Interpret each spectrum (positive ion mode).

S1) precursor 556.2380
91.054   6 C7H7+; 103.054   8 C8H7+; 105.033   6 C7H5O+; 105.070   6 C8H9+; 119.049   22 C8H7O+; 131.049   100 C9H7O+; 133.028   5 C8H5O2+; 133.065   23 C9H9O+; 137.060   84 C8H9O2+; 147.044   15 C9H7O2+; 151.075   27 C9H11O2+; 161.059   69 C10H9O2+; 162.066   7; 163.075   25 C10H11O2+; 165.055   5 C9H9O3+; 175.075   26 C11H11O2+; 179.070   12 C10H11O3+; 187.075   35 C12H11O2+; 189.091   9 C12H13O2+; 205.085   17 C12H13O3+; 217.085   11 C13H13O3+; 251.106   5 C17H15O2+; 279.101   10 C18H15O3+; 291.101   13 C19H15O3+; 309.111   12; 311.127   16; 323.127   15; 341.137   8
Assignment: Tentatively COc1cc(C(OC2OC(CO)C(O)C(O)C2O)C(CO)Oc2ccc(C=CCO)cc2OC)ccc1O or a related isomer (C26H34O12, [M+NH4]+). Confidence 0.53. Eluted at 7.7 min.
Candidates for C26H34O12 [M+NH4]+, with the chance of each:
  Citrusin A, COc1cc(C=CCO)ccc1OC(CO)C(O)c1ccc(OC2OC(CO)C(O)C(O)C2O)c(OC)c1 (30%)
  COc1ccc(C(OC2OC(CO)C(O)C(O)C2O)C(CO)Oc2ccc(C=CCO)cc2OC)cc1O (13%)
  COc1cc(C(OC2OC(CO)C(O)C(O)C2O)C(CO)Oc2ccc(C=CCO)cc2OC)ccc1O (11%)
  COc1cc(C(O)C(CO)Oc2ccc(C=CCOC3OC(CO)C(O)C(O)C3O)cc2OC)ccc1O (7%)
  COc1cc(C(O)C(COC2OC(CO)C(O)C(O)C2O)Oc2ccc(C=CCO)cc2OC)ccc1O (7%)
  none of these (32%)

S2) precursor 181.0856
79.054   7 C6H7+; 93.070   18 C7H9+ (C3H4O3 lost); 95.973   17; 96.972   19; 98.961   11; 105.034   20 C7H5O+ (C3H8O2 lost); 107.086   9 C8H11+ (C2H2O3 lost); 111.968   62; 112.966   10; 121.028   7 C7H5O2+ (C3H8O lost); 121.065   19 C8H9O+ (C2H4O2 lost); 121.101   8; 123.044   7 C7H7O2+ (C3H6O lost); 123.080   7 C8H11O+ (C2H2O2 lost); 125.060   18 C7H9O2+ (C3H4O lost); 135.081   10 C9H11O+ (CH2O2 lost); 135.117   8; 137.060   60 C8H9O2+ (C2H4O lost); 139.040   7 C7H7O3+ (C3H6 lost); 139.963   9; 140.951   26; 140.961   12; 149.060   10 C9H9O2+ (CH4O lost); 151.075   7 C9H11O2+ (CH2O lost); 153.055   35 C8H9O3+ (C2H4 lost); 163.039   46; 163.112   19; 181.085   100 precursor
Assignment: Ion C10H13O3+, likely [M+H]+ of C10H12O3; structure open. Confidence 0.73. Eluted at 7.9 min.

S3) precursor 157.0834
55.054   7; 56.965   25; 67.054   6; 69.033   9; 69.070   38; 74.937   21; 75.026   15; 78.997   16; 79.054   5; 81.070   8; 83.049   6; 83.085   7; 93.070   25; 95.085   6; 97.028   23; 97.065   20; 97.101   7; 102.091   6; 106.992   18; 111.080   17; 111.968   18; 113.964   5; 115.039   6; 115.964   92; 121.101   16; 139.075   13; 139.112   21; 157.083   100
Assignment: The ion is C6H14NaO3+. This ion alone may not settle the call. Much of the strong signal is not assigned to this ion. Eluted at 7.7 min.

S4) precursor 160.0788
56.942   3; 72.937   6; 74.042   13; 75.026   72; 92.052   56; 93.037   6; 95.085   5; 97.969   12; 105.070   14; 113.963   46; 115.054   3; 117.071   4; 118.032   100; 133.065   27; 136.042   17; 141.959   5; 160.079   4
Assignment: Losses from the precursor: C3H6 to 118.032. Ranked ion formulas (unconfirmed): C7H14NOS+ 0.50. Eluted at 7.7 min.

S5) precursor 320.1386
149.059   3; 151.039   8; 153.018   4; 177.054   9; 277.133   10 C18H17N2O+ (HNCO lost); 303.112   93 C19H15N2O2+ (NH3 lost); 304.117   11; 320.139   100 precursor
Assignment: Ion C19H18N3O2+, likely [M+H]+ of C19H17N3O2; structure open. Confidence 0.80. Eluted at 7.7 min.

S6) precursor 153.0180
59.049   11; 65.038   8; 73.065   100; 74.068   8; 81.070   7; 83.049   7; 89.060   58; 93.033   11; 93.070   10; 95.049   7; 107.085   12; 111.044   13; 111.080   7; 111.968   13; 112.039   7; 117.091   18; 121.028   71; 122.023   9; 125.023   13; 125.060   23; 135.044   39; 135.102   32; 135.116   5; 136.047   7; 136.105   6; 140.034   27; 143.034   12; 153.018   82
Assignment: Best ion formula, uncertain: C7H5O4+. Much of the strong signal is not assigned to this ion. Eluted at 7.8 min.

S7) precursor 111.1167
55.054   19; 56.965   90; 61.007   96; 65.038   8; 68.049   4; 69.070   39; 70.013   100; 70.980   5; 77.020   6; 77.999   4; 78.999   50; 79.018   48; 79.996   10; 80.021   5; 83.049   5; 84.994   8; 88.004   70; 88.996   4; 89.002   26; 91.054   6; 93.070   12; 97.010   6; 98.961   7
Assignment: The ion is C8H15+. May be an in-source fragment. Much of the strong signal is not assigned to this ion. Eluted at 7.9 min.

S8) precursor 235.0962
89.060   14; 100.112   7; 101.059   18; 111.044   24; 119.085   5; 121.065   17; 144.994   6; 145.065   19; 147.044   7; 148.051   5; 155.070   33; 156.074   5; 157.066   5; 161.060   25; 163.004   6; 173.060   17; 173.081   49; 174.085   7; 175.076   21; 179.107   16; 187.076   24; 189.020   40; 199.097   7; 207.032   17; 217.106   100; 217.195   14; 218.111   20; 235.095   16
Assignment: Ion C13H15O4+, likely [M+H]+ of C13H14O4; structure open. Eluted at 7.7 min.

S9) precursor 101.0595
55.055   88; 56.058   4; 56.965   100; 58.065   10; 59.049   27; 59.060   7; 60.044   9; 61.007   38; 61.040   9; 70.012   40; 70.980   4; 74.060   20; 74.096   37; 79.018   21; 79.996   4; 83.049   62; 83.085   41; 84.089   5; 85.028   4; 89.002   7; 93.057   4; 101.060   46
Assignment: The ion is C5H9O2+. May be an in-source fragment. Eluted at 7.8 min.

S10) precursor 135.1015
73.065   100 C4H9O+ (*CCOCC); 75.026   4; 89.060   20 C4H9O2+ (C2H6O lost); 92.052   4; 118.032   8
Assignment: [M+H]+ of C6H14O3, probably 2-(2-Ethoxyethoxy)ethanol, CCOCCOCCO. Class: Organooxygen compounds. Confidence 0.80. Eluted at 7.9 min.
Candidates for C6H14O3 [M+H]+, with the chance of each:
  2-(2-Ethoxyethoxy)ethanol, CCOCCOCCO (80%)
  none of these (20%)

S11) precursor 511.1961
85.028   3; 137.060   71 C8H9O2+; 153.018   13 C7H5O4+; 161.060   6 C10H9O2+; 167.070   100 C9H11O3+; 175.075   4; 177.054   4 C10H9O3+; 191.071   6 C11H11O3+; 203.070   13 C12H11O3+; 223.075   4; 265.086   23 C17H13O3+; 267.101   4; 285.113   22 C17H17O4+; 295.097   12 C18H15O4+; 297.112   45 C18H17O4+; 301.108   12 C17H17O5+; 315.123   7 C18H19O5+; 327.122   6 C19H19O5+
Assignment: Ion C28H31O9+, likely [M+H]+ of C28H30O9; structure open. Confidence 0.74. Eluted at 7.9 min.

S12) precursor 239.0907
59.049   42 C3H7O+; 79.980   4; 91.054   9 C7H7+; 93.070   4; 97.029   4; 98.059   4; 105.033   100 C7H5O+; 107.049   5 C7H7O+; 109.101   5 C8H13+; 119.049   6 C8H7O+; 137.060   7 C8H9O2+; 144.827   4; 149.060   6 C9H9O2+ (C3H6O3 lost); 151.039   9 C8H7O3+ (C4H8O2 lost); 156.885   4; 161.059   5 C10H9O2+ (C2H6O3 lost); 163.075   94 C10H11O2+ (C2H4O3 lost); 165.091   7 C10H13O2+ (C2H2O3 lost); 167.070   6 C9H11O3+ (C3H4O2 lost); 175.074   5 C11H11O2+ (CH2O2 + H2O lost); 179.033   5 C9H7O4+ (C3H8O lost); 193.050   5 C10H9O4+ (C2H6O lost); 211.060   21 C10H11O5+ (C2H4 lost); 221.081   9 C12H13O4+ (H2O lost); 239.090   16 precursor
Assignment: Best ion formula, uncertain: C12H15O5+. A better scan would help confirm this. Confidence 0.75. Eluted at 7.9 min.

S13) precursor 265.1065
109.065   7 C7H9O+; 117.070   7 C9H9+; 123.080   6 C8H11O+; 135.081   8 C9H11O+; 139.075   35 C8H11O2+; 145.065   10 C10H9O+; 147.080   6 C10H11O+; 151.075   13 C9H11O2+; 159.080   7 C11H11O+; 163.039   26 C9H7O3+; 163.075   7 C10H11O2+; 164.084   11 C10H12O2+•; 167.071   25 C9H11O3+ (C5H6O2 lost); 173.060   25 C11H9O2+ (C3H8O3 lost); 175.076   9 C11H11O2+ (C3H6O3 lost); 175.111   5 C12H15O+ (C2H2O4 lost); 177.091   64 C11H13O2+ (C3H4O3 lost); 178.063   20; 190.062   5; 191.071   6 C11H11O3+ (C3H6O2 lost); 193.086   19 C11H13O3+ (C3H4O2 lost); 195.065   100 C10H11O4+ (C4H6O lost); 196.068   7; 205.086   20 C12H13O3+ (C2H4O2 lost); 209.173   5; 217.085   10 C13H13O3+ (CH4O2 lost); 242.996   6; 265.105   43 precursor
Assignment: The ion is C14H17O5+. A better scan would help confirm this. Confidence 0.91. Eluted at 7.9 min.

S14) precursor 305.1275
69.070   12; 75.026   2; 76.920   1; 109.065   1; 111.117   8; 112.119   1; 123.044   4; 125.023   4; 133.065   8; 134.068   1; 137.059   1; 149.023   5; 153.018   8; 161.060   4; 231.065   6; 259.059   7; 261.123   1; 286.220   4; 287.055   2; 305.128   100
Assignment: Fragments with one fitting formula: 125.023 C6H5O3+, 123.044 C7H7O2+, 111.117 C8H15+, 109.065 C7H9O+, 69.070 C5H9+. Ranked ion formulas (unconfirmed): C11H21N4O4S+ 0.45. Eluted at 7.8 min.

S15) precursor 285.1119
63.000   8; 85.028   29 C4H5O2+; 97.028   8 C5H5O2+; 98.984   8; 105.069   9 C8H9+; 107.049   9 C7H7O+; 125.000   8; 131.049   44 C9H7O+; 133.065   7 C9H9O+; 137.060   12 C8H9O2+; 153.018   21 C7H5O4+; 160.976   9; 161.059   22 C10H9O2+; 161.096   21 C11H13O+; 165.018   12 C8H5O4+; 167.070   42 C9H11O3+; 181.050   38 C9H9O4+; 189.055   23 C11H9O3+ (C6H8O lost); 191.071   50 C11H11O3+ (C6H6O lost); 193.086   10 C11H13O3+ (C6H4O lost); 217.049   24 C12H9O4+ (C5H8 lost); 221.080   23 C12H13O4+ (C5H4 lost); 225.091   41 C15H13O2+ (C2H4O2 lost); 249.075   50; 253.085   100 C16H13O3+ (CH4O lost); 254.091   9; 267.087   39; 285.111   38 precursor
Assignment: The ion is C17H17O4+. A better scan would help confirm this. Confidence 0.98. Eluted at 7.9 min.

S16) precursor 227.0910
55.018   3; 73.028   18 C3H5O2+; 87.044   3; 95.049   10 C6H7O+; 99.969   3; 107.049   3; 107.086   3; 121.065   16 C8H9O+; 123.044   14 C7H7O2+; 135.044   7 C8H7O2+ (C3H8O3 lost); 137.060   4 C8H9O2+ (C3H6O3 lost); 139.039   7 C7H7O3+ (C4H8O2 lost); 140.047   55 C7H8O3+•; 145.930   13; 149.060   19 C9H9O2+ (C2H6O3 lost); 151.039   8 C8H7O3+ (C3H8O2 lost); 153.055   6 C8H9O3+ (C3H6O2 lost); 155.070   64 C8H11O3+ (C3H4O2 lost); 160.991   3; 163.940   13; 167.070   64 C9H11O3+ (C2H4O2 lost); 177.055   23 C10H9O3+ (CH6O2 lost); 181.049   89 C9H9O4+ (C2H6O lost); 182.053   8; 209.044   100; 209.080   42 C11H13O4+ (H2O lost); 210.048   11; 227.092   8 precursor
Assignment: Ion C11H15O5+, likely [M+H]+ of C11H14O5; structure open. Class: Organooxygen compounds. Confidence 0.96. Eluted at 7.8 min.
Candidates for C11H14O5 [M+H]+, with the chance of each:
  COc1cc(C(=O)CCO)cc(OC)c1O (10%)
  none of these (90%)

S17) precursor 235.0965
89.060   20 C4H9O2+; 101.060   11 C5H9O2+; 107.049   6 C7H7O+; 111.044   34 C6H7O2+; 119.086   6 C9H11+; 121.064   7 C8H9O+; 129.070   7 C10H9+; 137.060   6 C8H9O2+ (C5H6O2 lost); 145.065   9 C10H9O+ (C3H6O3 lost); 147.079   7 C10H11O+ (C3H4O3 lost); 155.070   42 C8H11O3+ (C5H4O lost); 161.060   60 C10H9O2+ (C3H6O2 lost); 163.005   6; 173.060   10 C11H9O2+ (C2H6O2 lost); 173.081   50; 174.084   6; 175.075   31 C11H11O2+ (C2H4O2 lost); 177.091   9 C11H13O2+ (C2H2O2 lost); 179.107   20 C11H15O2+ (C2O2 lost); 187.076   28 C12H11O2+ (CH4O2 lost); 189.021   18; 191.070   7 C11H11O3+ (C2H4O lost); 199.096   10; 207.032   6; 217.086   12 C13H13O3+ (H2O lost); 217.106   100; 218.110   18; 235.097   30 precursor
Assignment: Ion C13H15O4+, likely [M+H]+ of C13H14O4; structure open. Confidence 0.81. Eluted at 7.9 min.

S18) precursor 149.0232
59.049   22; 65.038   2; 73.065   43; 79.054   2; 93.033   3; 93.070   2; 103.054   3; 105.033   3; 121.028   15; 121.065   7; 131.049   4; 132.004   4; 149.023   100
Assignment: Best ion formula, uncertain: C8H5O3+. A better scan would help confirm this. Eluted at 7.9 min.

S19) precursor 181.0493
56.965   6; 79.054   15 C6H7+; 91.054   6 C7H7+ (C2H2O4 lost); 93.070   6 C7H9+ (C2O4 lost); 95.973   12; 96.972   10; 105.033   23 C7H5O+ (C2H4O3 lost); 107.049   17 C7H7O+ (C2H2O3 lost); 108.961   6; 111.968   43; 112.966   10; 121.028   14 C7H5O2+ (C2H4O2 lost); 121.064   17; 121.101   10; 123.044   12 C7H7O2+ (C2H2O2 lost); 135.044   14 C8H7O2+ (CH2O2 lost); 136.075   6; 137.059   50 C8H9O2+ (CO2 lost); 139.963   12; 140.951   11; 140.961   8; 149.023   16 C8H5O3+ (CH4O lost); 149.060   12; 151.075   12; 153.054   43 C8H9O3+ (CO lost); 163.039   35 C9H7O3+ (H2O lost); 164.071   13; 181.049   100 precursor
Assignment: Ion C9H9O4+, likely [M+H]+ of C9H8O4; structure open. Confidence 0.77. Eluted at 7.7 min.

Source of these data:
Organisms in the study include: Bacteria, Fungi
Instrument: Q Exactive Plus
Study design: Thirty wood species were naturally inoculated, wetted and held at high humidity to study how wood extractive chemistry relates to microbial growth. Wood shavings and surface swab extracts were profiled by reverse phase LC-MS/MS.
Sample: material: wood shavings extract; method: reverse phase LC-MS/MS, Q Exactive Plus
Title: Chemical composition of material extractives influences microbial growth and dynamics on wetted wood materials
